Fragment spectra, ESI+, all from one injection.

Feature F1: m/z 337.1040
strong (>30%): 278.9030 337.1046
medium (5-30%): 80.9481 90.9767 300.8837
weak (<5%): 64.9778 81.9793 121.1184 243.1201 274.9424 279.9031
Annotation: Ion formula probably C18H18NaO5+. Another ion of the same compound would help confirm this. RT 0.3 min.

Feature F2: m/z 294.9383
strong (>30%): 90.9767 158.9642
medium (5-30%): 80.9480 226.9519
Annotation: Reads as inorganic or metal-containing ion. (p = 0.80). RT 0.3 min.

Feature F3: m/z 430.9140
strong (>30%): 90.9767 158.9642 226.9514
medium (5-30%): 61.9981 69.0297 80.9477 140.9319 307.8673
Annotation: Probably not a sample metabolite as such: salt cluster ion, C6H6O12Na7+. (p = 0.84). RT 0.3 min.

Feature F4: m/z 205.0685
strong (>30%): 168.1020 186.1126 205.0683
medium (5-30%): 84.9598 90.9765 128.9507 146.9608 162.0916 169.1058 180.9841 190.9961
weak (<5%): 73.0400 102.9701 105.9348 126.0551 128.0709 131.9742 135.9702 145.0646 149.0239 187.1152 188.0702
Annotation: Composition C6H14NaO6+; not identified further. Another ion of the same compound would help confirm this. Some main peaks are unassigned, so the spectrum may be mixed. RT 0.3 min.

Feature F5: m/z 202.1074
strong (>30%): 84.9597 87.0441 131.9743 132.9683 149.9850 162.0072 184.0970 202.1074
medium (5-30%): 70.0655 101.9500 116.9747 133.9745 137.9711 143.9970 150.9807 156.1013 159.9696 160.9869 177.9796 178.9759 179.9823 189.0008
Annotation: Likely formula C9H15NO4 ([M+H]+, ion C9H16NO4+). Some main peaks are unassigned, so the spectrum may be mixed. RT 0.3 min.

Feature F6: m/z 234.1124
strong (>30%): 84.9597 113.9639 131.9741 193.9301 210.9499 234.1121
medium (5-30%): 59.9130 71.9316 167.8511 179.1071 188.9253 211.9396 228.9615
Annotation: Ion formula probably C13H16NO3+. Another ion of the same compound would help confirm this. Some main peaks are unassigned, so the spectrum may be mixed. RT 0.3 min.

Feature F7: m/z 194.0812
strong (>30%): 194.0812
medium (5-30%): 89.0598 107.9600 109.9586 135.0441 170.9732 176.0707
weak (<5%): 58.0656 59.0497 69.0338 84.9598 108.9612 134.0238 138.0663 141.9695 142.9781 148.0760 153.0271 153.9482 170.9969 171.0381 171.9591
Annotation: Likely formula C10H11NO3 ([M+H]+, ion C10H12NO3+). RT 0.3 min.

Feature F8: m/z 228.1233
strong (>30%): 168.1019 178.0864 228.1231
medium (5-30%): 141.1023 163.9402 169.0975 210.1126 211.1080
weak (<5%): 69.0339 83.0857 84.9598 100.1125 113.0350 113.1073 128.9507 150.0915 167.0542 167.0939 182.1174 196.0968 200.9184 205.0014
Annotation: Likely formula C11H17NO4 ([M+H]+, ion C11H18NO4+). (p = 0.78). RT 0.4 min.
Peak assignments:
- 228.1231 precursor
- 210.1126 C11H16NO3+ (H2O lost)
- 182.1174 C10H16NO2+ (CH2O2 lost)
- 178.0864 C10H12NO2+ (CH6O2 lost)
- 168.1019 C9H14NO2+ (C2H4O2 lost)
- 150.0915 C9H12NO+ (C2H6O3 lost)
- 83.0857 C6H11+

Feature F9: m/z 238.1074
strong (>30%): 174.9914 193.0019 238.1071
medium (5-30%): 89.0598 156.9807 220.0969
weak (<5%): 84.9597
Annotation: Ion formula probably C12H16NO4+. A better scan would help confirm this. Some main peaks are unassigned, so the spectrum may be mixed. RT 0.4 min.

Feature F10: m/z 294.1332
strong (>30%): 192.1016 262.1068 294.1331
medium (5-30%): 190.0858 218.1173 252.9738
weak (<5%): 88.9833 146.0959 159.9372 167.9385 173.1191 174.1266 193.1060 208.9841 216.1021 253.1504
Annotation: Neutral losses: CH4O to 262.1068. Candidate ion formulas, none certain: C15H20NO5+ (71% of fragment height). Under C15H20NO5+: peaks explained: 262.1068 C14H16NO4+, 218.1173 C13H16NO2+, 216.1021 C13H14NO2+, 192.1016 C11H14NO2+, 190.0858 C11H12NO2+, 174.1266 C12H16N+, 146.0959 C10H12N+. RT 0.4 min.

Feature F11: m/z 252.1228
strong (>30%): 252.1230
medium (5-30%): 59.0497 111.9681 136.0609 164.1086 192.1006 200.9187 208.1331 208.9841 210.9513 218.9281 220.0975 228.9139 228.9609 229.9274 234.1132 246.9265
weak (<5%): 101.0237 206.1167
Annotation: Likely formula C13H17NO4 ([M+H]+, ion C13H18NO4+). RT 0.4 min.

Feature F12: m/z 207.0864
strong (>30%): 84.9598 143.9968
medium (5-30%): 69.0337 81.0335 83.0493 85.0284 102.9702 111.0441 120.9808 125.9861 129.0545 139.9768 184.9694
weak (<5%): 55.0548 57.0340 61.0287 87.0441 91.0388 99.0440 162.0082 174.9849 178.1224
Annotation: Ion formula probably C8H15O6+. This spectrum alone may not be enough to confirm it. Some main peaks are unassigned, so the spectrum may be mixed. RT 0.4 min.

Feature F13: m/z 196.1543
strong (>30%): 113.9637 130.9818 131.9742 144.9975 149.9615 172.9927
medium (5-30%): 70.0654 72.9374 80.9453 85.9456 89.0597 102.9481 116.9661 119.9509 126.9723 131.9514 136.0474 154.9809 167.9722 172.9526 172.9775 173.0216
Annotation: Ion formula probably C8H22NO4+. This spectrum alone may not be enough to confirm it. Some main peaks are unassigned, so the spectrum may be mixed. RT 0.4 min.

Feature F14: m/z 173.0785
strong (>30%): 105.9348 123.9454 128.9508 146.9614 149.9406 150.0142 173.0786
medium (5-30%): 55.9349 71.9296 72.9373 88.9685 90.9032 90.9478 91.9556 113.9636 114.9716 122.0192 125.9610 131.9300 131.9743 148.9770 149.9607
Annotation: Reads as inorganic or metal-containing ion. (p = 0.80). RT 0.4 min.

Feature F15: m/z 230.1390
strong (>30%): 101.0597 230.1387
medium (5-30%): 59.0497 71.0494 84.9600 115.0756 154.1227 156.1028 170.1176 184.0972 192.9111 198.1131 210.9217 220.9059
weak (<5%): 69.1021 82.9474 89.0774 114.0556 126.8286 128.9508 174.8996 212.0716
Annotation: Likely formula C11H19NO4 ([M+H]+, ion C11H20NO4+). (p = 0.73). RT 0.5 min.
Peak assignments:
- 230.1387 precursor
- 198.1131 C10H16NO3+ (CH4O lost)
- 184.0972 C9H14NO3+ (C2H6O lost)
- 170.1176 C9H16NO2+ (C2H4O2 lost)
- 156.1028 C8H14NO2+ (C3H6O2 lost)
- 154.1227 C9H16NO+ (C2H4O3 lost)
- 115.0756 C6H11O2+
- 114.0556 C5H8NO2+
- 101.0597 C5H9O2+
- 71.0494 C4H7O+
- 59.0497 C3H7O+

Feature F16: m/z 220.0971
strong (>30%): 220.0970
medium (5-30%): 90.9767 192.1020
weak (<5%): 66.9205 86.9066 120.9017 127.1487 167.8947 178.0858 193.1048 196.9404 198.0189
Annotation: Ion formula probably C12H14NO3+. Another ion of the same compound would help confirm this. (p = 0.71). RT 0.5 min.
Peak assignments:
- 220.0970 precursor
- 192.1020 C11H14NO2+ (CO lost)
- 178.0858 C10H12NO2+ (C2H2O lost)

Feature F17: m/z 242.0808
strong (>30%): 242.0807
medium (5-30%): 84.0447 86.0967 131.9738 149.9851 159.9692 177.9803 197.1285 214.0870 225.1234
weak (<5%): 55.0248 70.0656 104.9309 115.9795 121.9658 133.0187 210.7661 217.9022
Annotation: Neutral losses: CO to 214.0870. RT 0.5 min.

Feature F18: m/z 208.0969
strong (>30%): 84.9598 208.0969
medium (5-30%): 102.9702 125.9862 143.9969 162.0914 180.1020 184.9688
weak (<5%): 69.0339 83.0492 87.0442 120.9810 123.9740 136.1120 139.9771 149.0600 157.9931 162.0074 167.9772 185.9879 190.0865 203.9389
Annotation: Ion formula probably C11H14NO3+. Another ion of the same compound would help confirm this. RT 0.6 min.

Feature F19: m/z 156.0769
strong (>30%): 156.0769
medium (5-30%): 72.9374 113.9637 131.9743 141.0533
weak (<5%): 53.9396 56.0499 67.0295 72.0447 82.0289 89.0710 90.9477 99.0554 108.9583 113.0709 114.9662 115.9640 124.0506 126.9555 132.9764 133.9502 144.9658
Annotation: Likely formula C6H9N3O2 ([M+H]+, ion C6H10N3O2+). RT 0.7 min.

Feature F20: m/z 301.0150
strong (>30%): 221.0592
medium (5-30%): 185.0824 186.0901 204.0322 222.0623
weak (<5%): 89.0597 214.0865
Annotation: Neutral losses: SO3 to 221.0592. Candidate ion formulas, none certain: C10H10ClN4O3S+ (66% of fragment height). RT 0.7 min.

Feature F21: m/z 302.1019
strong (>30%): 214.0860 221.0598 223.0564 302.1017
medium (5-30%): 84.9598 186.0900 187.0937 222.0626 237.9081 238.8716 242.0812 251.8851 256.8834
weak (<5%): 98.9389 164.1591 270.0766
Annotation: Ion formula probably C16H16NO5+. Another ion of the same compound would help confirm this. RT 0.7 min.

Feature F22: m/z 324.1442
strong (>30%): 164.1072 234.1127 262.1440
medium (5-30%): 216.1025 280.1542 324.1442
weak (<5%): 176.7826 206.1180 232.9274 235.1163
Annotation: Ion formula probably C16H22NO6+. (p = 0.63). RT 0.7 min.
Peak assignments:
- 324.1442 precursor
- 280.1542 C15H22NO4+ (CO2 lost)
- 262.1440 C15H20NO3+ (CH2O3 lost)
- 234.1127 C13H16NO3+ (C3H6O3 lost)
- 216.1025 C13H14NO2+
- 164.1072 C10H14NO+

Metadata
Mass spectrometer: Q Exactive
Preparation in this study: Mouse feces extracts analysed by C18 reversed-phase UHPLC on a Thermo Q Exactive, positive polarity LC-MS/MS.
Sample: run type: standard
Project: SEED - Fpr1
